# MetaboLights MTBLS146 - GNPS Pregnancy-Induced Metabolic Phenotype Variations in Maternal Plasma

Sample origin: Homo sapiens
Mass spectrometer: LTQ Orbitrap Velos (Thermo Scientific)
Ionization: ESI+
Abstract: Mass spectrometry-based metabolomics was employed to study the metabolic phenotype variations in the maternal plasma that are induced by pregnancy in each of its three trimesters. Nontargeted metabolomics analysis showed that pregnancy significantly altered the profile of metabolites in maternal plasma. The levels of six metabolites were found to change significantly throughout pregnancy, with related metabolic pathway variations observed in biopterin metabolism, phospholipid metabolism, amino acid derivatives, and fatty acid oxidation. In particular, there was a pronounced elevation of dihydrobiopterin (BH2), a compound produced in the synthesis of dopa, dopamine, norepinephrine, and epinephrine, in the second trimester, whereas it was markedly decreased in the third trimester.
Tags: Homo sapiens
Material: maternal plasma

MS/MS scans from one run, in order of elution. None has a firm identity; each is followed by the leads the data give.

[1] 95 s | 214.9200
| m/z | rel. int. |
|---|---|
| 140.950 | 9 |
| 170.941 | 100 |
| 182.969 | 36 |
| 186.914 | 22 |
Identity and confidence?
Reads as inorganic or metal-containing ion. This scan alone may not settle the call.

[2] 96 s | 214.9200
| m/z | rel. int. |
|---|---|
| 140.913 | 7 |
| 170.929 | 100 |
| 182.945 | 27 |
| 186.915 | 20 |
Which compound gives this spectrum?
Reads as inorganic or metal-containing ion. This scan alone may not settle the call.

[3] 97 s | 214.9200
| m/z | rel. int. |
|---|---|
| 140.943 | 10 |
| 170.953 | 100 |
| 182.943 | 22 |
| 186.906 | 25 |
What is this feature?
Reads as inorganic or metal-containing ion. This scan alone may not settle the call.

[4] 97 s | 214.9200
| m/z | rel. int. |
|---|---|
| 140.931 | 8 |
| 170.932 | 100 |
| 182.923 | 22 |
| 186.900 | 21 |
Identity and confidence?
Reads as inorganic or metal-containing ion.

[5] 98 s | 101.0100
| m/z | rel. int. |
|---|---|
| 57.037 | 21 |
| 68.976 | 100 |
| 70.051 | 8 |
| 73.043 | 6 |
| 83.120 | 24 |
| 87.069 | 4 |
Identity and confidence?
Reads as inorganic or metal-containing ion. This scan alone may not settle the call.

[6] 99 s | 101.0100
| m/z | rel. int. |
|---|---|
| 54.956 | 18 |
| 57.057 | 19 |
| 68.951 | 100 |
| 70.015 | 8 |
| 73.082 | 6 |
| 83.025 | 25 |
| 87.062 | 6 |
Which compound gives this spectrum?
Reads as inorganic or metal-containing ion. This scan alone may not settle the call.

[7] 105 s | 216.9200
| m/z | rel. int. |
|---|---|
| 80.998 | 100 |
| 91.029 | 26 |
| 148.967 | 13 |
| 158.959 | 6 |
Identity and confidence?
Reads as inorganic or metal-containing ion. This scan alone may not settle the call.

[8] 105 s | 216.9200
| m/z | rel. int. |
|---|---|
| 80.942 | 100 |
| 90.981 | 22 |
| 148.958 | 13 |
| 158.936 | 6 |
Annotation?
Reads as inorganic or metal-containing ion.

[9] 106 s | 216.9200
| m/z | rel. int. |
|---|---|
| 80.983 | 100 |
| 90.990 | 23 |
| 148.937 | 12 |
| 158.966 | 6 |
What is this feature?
Reads as inorganic or metal-containing ion.

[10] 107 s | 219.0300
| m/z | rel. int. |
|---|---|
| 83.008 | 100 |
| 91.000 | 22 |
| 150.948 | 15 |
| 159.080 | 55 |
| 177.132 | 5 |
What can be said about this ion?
Reads as inorganic or metal-containing ion. This scan alone may not settle the call.

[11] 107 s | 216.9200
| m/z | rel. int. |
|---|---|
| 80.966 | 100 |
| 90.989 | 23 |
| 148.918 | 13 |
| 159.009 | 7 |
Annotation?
Reads as inorganic or metal-containing ion. This scan alone may not settle the call.

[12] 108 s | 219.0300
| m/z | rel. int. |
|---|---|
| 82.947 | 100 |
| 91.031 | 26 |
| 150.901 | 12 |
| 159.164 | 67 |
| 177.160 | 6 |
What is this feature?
Reads as inorganic or metal-containing ion. This scan alone may not settle the call.

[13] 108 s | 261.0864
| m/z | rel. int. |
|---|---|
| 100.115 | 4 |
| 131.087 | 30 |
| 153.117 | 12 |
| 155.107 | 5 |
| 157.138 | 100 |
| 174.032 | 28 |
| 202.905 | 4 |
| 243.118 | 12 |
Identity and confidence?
Ion formula C8H18N2NaO4S+; adduct and structure open. This scan alone may not settle the call. Much of the strong signal is not assigned to this ion.

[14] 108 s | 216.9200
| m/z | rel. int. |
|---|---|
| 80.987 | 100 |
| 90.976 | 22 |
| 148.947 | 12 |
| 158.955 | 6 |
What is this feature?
Reads as inorganic or metal-containing ion.

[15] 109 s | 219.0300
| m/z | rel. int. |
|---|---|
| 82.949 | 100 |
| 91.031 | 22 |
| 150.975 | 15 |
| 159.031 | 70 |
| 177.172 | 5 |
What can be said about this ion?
Reads as inorganic or metal-containing ion. This scan alone may not settle the call.

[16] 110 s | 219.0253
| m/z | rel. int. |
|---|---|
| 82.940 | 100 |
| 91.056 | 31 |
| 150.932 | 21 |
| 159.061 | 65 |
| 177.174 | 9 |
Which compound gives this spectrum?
Reads as inorganic or metal-containing ion. This scan alone may not settle the call.

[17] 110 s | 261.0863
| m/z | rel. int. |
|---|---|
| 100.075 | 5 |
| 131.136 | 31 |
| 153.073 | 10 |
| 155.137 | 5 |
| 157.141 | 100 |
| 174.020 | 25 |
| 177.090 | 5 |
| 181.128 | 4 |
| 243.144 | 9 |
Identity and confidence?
Ion formula C8H18N2NaO4S+; adduct and structure open. This scan alone may not settle the call. Much of the strong signal is not assigned to this ion.

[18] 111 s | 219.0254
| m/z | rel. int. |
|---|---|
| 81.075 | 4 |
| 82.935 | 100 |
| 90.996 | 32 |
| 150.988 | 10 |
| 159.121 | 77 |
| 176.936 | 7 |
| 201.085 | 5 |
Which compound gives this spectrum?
Reads as inorganic or metal-containing ion. This scan alone may not settle the call.

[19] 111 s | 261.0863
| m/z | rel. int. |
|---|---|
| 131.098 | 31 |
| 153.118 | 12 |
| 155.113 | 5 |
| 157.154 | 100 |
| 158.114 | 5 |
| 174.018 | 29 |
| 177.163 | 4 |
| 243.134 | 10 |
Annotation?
Ion formula C8H18N2NaO4S+; adduct and structure open. This scan alone may not settle the call. Much of the strong signal is not assigned to this ion.
